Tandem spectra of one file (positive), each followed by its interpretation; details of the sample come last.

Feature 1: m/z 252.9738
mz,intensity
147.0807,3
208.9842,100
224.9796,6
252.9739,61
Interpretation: Reads as inorganic or metal-containing ion. A better scan would help confirm this. Observed at 0.8 min.

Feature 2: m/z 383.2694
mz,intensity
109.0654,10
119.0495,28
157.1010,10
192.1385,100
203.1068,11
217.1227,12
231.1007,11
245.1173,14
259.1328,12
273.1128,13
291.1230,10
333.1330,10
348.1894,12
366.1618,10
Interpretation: Ion formula probably C24H35N2O2+. Observed at 7.8 min.
Fragment ions: 109.0654 = C7H9O+; 119.0495 = C8H7O+; 157.1010 = C12H13+; 192.1385 = C12H18NO+; 203.1068 = C13H15O2+; 217.1227 = C14H17O2+

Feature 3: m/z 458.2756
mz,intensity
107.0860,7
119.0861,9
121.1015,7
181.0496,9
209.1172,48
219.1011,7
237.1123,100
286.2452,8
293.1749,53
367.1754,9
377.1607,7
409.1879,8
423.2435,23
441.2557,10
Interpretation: Likely formula C23H36O8 ([M+NH4]+, ion C23H40NO8+). Observed at 9.6 min.
Fragment ions: 107.0860 = C8H11+; 119.0861 = C9H11+; 121.1015 = C9H13+; 181.0496 = C9H9O4+; 209.1172 = C12H17O3+; 237.1123 = C13H17O4+; 293.1749 = C17H25O4+

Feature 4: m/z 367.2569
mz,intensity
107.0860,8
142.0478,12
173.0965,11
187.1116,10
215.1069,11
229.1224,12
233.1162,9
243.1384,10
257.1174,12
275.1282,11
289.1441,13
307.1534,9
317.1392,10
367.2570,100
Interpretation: Ion formula probably C18H36N2NaO4+. This ion alone may not settle the call. Observed at 8.4 min.

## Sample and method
Source given for the study: environmental samples
Instrument: Q Exactive
Preparation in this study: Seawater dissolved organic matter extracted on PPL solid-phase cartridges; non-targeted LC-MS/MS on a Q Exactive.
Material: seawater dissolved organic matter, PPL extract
Extract: PPL solid-phase extraction
Setting: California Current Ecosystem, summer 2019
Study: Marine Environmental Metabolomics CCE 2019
